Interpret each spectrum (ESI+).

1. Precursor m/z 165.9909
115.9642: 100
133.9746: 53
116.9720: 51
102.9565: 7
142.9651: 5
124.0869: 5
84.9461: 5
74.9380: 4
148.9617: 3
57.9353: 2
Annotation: Likely inorganic or metal-containing ion. RT 8.1 min.

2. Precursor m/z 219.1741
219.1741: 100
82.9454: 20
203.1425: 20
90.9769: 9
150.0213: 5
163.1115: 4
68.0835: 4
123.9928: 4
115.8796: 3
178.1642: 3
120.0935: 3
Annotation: Ion formula C15H23O+; adduct and structure open. This scan alone may not settle the call. RT 8.1 min.

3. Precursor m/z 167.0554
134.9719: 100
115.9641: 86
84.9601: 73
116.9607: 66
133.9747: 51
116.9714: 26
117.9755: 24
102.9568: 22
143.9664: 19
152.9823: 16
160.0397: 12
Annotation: Likely inorganic or metal-containing ion. RT 8.1 min.

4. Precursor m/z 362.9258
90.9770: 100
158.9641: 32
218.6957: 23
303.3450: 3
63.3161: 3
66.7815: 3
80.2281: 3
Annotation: Probably not a sample metabolite as such: salt cluster ion, C5H5O10Na6+. This scan alone may not settle the call. RT 7.7 min.

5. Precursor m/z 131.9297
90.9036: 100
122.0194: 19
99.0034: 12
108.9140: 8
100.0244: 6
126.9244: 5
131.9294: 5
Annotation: Probably not a sample metabolite as such: iron adduct ion, FeC2H3NCl+. RT 8.2 min.

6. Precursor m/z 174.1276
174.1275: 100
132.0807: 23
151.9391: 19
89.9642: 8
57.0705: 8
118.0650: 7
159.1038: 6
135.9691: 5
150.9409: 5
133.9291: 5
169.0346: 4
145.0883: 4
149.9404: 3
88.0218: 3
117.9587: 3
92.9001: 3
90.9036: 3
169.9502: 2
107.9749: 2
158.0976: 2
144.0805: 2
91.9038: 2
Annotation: Likely 2,2,4-Trimethyl-1,2-dihydroquinoline, CC1=CC(C)(C)Nc2ccccc21 (C12H15N, [M+H]+). RT 8.1 min.

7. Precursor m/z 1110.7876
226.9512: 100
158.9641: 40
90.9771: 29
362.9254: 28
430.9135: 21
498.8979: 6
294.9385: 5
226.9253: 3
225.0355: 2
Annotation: Probably not a sample metabolite as such: salt cluster ion, C16H12O28F6Na15+. RT 8.0 min.

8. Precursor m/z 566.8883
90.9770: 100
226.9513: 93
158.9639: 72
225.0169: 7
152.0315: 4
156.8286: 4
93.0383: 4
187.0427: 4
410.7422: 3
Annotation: Likely inorganic or metal-containing ion. RT 8.0 min.

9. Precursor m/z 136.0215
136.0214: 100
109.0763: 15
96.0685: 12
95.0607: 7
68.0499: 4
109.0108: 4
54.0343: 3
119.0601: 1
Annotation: Tentative composition C7H6NS+. RT 7.8 min.

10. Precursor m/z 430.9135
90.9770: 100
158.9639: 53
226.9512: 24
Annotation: Probably not a sample metabolite as such: salt cluster ion, C6H6O12Na7+. RT 8.0 min.

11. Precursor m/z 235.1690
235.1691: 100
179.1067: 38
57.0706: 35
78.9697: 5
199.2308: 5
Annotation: Tentatively 3,5-Ditert-butyl-4-hydroxybenzaldehyde, CC(C)(C)c1cc(C=O)cc(C(C)(C)C)c1O or a related isomer (C15H22O2, [M+H]+). RT 8.1 min.
Peaks:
  235.1691: C15H23O2+ (precursor)
  179.1067: C11H15O2+
  57.0706: C4H9+
Candidates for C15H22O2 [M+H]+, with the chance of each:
  47% 3,5-Ditert-butyl-4-hydroxybenzaldehyde, CC(C)(C)c1cc(C=O)cc(C(C)(C)C)c1O
  8% 3,5-Di-tert-butylsalicylaldehyde, CC(C)(C)c1cc(C=O)c(O)c(C(C)(C)C)c1
  45% something else

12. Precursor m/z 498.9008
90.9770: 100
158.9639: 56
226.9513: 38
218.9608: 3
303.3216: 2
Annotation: Probably not a sample metabolite as such: salt cluster ion, C7H3O10F6Na6+. RT 8.0 min.

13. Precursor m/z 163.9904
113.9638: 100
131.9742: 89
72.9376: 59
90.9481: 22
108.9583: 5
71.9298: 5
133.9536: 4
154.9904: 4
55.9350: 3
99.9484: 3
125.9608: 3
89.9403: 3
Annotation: Likely inorganic or metal-containing ion. RT 8.1 min.

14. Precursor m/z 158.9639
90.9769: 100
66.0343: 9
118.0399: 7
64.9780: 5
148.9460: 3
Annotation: Likely inorganic or metal-containing ion. RT 7.8 min.

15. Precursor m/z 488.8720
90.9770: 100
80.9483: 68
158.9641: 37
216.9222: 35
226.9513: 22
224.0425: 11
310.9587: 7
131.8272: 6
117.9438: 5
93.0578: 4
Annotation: Likely inorganic or metal-containing ion. RT 8.0 min.

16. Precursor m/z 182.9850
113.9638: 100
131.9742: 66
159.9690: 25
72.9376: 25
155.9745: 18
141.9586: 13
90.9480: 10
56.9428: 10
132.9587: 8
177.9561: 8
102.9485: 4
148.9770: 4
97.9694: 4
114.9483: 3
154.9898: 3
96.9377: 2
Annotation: Likely inorganic or metal-containing ion. RT 8.1 min.

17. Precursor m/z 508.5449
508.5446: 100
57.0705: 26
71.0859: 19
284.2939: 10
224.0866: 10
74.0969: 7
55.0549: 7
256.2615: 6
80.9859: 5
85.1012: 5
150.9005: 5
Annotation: C34H70NO+; most likely C34H69NO as [M+H]+. No structure assigned. RT 7.9 min.
Peaks:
  508.5446: C34H70NO+ (precursor)
  85.1012: C6H13+
  74.0969: C4H12N+
  71.0859: C5H11+
  57.0705: C4H9+
  55.0549: C4H7+

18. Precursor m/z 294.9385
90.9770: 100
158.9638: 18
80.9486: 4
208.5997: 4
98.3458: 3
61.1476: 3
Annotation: Likely inorganic or metal-containing ion. RT 8.0 min.

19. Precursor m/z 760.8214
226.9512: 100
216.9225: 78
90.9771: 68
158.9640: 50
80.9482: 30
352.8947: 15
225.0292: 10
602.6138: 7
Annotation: Probably not a sample metabolite as such: salt cluster ion, C10H10O20ClNa12+. RT 8.0 min.

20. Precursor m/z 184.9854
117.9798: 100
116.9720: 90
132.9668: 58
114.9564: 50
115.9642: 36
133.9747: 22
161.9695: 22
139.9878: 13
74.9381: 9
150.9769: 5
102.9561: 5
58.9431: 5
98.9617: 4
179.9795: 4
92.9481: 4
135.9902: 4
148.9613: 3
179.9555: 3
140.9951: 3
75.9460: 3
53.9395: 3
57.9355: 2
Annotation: Likely inorganic or metal-containing ion. RT 8.1 min.

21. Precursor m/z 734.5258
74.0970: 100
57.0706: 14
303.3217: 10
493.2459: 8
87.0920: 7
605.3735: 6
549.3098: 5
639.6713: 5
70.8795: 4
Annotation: By mass alone: 87.0920 C4H11N2+, 74.0970 C4H12N+. Formula: undetermined. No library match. RT 7.8 min.

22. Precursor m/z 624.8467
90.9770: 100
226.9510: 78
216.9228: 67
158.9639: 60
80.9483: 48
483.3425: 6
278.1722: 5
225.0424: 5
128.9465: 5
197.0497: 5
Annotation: Likely inorganic or metal-containing ion. RT 8.0 min.

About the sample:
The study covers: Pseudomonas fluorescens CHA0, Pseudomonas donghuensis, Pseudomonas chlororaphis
MS platform: Q Exactive HF
Study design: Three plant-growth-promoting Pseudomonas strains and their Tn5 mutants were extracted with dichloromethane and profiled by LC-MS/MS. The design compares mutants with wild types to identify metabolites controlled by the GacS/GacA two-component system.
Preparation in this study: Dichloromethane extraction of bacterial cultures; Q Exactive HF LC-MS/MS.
Extract: dichloromethane
Project: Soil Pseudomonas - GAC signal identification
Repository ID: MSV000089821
